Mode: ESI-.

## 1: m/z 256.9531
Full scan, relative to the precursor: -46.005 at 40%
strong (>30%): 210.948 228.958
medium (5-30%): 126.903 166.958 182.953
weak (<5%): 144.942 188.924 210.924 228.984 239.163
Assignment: Likely inorganic or metal-containing ion. Retention time: 749 s. Energy setting: 25.

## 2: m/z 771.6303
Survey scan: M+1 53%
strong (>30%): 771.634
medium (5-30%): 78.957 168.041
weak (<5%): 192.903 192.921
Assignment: Probably SM 39:1;O2, C44H89N2O6P, as [M-H]-. Retention time: 752 s. Energy setting: 25.
Annotated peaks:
- 771.634: C44H88N2O6P- precursor
- 168.041: C4H11NO4P-

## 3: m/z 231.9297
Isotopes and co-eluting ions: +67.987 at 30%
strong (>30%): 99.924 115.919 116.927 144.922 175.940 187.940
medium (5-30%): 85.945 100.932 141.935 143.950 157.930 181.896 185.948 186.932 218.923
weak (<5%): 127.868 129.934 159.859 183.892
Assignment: Likely inorganic or metal-containing ion. Retention time: 752 s. Energy setting: 25.

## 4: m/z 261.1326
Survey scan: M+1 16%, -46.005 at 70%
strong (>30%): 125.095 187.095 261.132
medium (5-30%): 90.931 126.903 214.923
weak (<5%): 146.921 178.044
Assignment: The ion is C12H21O6-. Likely class: Hydroxy acids and derivatives. A better scan would help confirm this. Retention time: 754 s. Energy setting: 25.
Annotated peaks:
- 261.132: C12H21O6- precursor
- 187.095: C9H15O4- (C3H6O2 lost)

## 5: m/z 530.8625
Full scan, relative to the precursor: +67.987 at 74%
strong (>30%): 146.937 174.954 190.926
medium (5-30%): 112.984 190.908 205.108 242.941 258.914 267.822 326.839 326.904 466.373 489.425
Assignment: Likely inorganic or metal-containing ion. Retention time: 756 s. Energy setting: 25.

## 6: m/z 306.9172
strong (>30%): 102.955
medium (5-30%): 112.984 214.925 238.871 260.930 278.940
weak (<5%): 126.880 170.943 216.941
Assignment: Likely inorganic or metal-containing ion. The spectrum may be mixed. Retention time: 756 s. Energy setting: 25.

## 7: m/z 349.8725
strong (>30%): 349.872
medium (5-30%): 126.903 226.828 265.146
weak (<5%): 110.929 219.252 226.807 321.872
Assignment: Likely inorganic or metal-containing ion. Retention time: 757 s. Energy setting: 25.

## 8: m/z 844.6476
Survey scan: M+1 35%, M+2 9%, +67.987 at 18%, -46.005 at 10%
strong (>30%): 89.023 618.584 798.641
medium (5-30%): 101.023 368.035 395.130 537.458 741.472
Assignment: The ion is C47H90NO11-. Retention time: 757 s. Energy setting: 25.

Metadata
Organism: Mus musculus
MS platform: Thermo Q Exactive Plus Orbitrap
Study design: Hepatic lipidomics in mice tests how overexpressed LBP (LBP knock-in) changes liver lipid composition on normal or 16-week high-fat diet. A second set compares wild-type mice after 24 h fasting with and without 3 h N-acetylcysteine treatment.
Method: negative mode, reversed phase C18
Material: liver
Time: 16 weeks
Genotype: LBP overexpression knock-in (LBP KI/KI)
Treatment: high-fat diet
Study: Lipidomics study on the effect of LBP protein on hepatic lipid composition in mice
